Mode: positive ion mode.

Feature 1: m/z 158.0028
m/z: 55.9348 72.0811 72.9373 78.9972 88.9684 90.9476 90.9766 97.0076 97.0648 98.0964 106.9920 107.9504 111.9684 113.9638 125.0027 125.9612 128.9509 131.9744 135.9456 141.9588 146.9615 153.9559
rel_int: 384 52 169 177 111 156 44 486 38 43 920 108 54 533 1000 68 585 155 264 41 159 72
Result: Probably not a sample metabolite as such: iron adduct ion, FeC5H10O2+. This scan alone may not settle the call. (p = 0.95). It comes off at 148 s.

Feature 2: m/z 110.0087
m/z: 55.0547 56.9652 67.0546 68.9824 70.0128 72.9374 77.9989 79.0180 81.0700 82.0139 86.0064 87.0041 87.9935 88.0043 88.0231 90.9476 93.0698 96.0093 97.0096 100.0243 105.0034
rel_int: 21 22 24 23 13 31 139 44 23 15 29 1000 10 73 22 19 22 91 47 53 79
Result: Probably not a sample metabolite as such: magnesium adduct ion, MgC3H4NO2+. (p = 0.94). It comes off at 155 s.

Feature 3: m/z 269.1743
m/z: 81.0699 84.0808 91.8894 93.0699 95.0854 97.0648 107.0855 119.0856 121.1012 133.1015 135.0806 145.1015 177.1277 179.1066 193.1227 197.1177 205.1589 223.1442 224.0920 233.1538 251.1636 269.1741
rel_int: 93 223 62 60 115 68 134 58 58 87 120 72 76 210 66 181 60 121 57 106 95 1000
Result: Neutral losses: H2O to 251.1636, 2 H2O to 233.1538, CH2O2 + H2O to 205.1589. Small ions: 135.0806 C9H11O+, 133.1015 C10H13+, 121.1012 C9H13+, 119.0856 C9H11+, 107.0855 C8H11+, 97.0648 C6H9O+, 95.0854 C7H11+, 93.0699 C7H9+, 84.0808 C5H10N+, 81.0699 C6H9+. It comes off at 155 s.

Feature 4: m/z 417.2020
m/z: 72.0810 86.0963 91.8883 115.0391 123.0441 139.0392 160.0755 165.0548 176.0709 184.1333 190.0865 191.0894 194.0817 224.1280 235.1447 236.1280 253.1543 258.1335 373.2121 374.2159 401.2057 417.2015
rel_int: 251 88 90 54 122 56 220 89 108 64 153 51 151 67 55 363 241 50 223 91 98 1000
annotation: [C4H10N+] [C5H12N+] - [C5H7O3+] [C7H7O2+] [C7H7O3+] [C10H10NO+] [C9H9O3+] [C10H10NO2+] [C10H18NO2+] [C11H12NO2+] - [C10H12NO3+] [C12H18NO3+] [C13H19N2O2+] [C13H18NO3+] [C13H21N2O3+] [C12H20NO5+] [C21H29N2O4+] - - [C22H29N2O6+ (precursor)]
Result: C22H29N2O6+; most likely C22H28N2O6 as [M+H]+. No structure assigned. (p = 0.70). It comes off at 156 s.
Ranked candidates for C22H28N2O6 [M+H]+: 7% COc1cc(OC)cc(C(=O)NCCCCNC(=O)c2cc(OC)cc(OC)c2)c1; 5% O=C(CCc1ccc(O)cc1O)NCCCCNC(=O)CCc1ccc(O)cc1O; 4% COc1cccc(C(=O)NCCCCNC(=O)c2cccc(OC)c2OC)c1OC; 4% COc1cc(CC(=O)NCCCCNC(=O)Cc2ccc(O)c(OC)c2)ccc1O; 4% Cc1cc(O)c(C)c(O)c1C(=O)Oc1cc(C)c(C(=O)NCCCCN)c(O)c1C (in silico); 76% other

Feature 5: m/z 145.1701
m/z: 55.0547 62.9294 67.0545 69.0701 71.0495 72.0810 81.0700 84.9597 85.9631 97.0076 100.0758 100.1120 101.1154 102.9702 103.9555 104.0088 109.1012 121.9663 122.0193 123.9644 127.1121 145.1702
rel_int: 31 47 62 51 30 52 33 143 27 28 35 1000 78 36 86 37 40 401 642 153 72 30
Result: C8H21N2+; most likely C8H20N2 as [M+H]+. No structure assigned. Some main peaks are unassigned, so the spectrum may be mixed. It comes off at 156 s.

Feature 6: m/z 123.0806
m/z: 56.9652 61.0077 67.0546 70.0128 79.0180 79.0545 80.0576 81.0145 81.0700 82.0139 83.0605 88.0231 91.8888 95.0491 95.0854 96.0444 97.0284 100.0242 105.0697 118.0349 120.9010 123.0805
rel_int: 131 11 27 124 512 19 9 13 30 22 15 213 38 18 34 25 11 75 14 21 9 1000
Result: C8H11O+; most likely C8H10O as [M+H]+. No structure assigned. It comes off at 158 s.

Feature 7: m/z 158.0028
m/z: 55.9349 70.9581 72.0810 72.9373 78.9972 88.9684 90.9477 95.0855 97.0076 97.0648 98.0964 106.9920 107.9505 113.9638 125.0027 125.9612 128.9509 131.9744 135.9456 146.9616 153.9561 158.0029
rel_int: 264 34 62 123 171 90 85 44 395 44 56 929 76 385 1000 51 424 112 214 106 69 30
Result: Unknown. It comes off at 160 s.

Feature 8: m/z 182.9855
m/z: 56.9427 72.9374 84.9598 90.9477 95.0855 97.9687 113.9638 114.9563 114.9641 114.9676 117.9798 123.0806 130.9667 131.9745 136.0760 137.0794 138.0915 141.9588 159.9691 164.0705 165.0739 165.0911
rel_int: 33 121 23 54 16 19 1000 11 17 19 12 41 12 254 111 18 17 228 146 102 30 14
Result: Reads as inorganic or metal-containing ion. (p = 0.80). It comes off at 163 s.

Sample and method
Organism or sample type: Homo sapiens
Instrument: Q Exactive
Study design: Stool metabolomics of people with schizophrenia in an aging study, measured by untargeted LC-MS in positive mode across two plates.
Material: stool
Method: positive mode, Q Exactive
Clinical group: schizophrenia
Study: Schizophrenia and aging study
Accession: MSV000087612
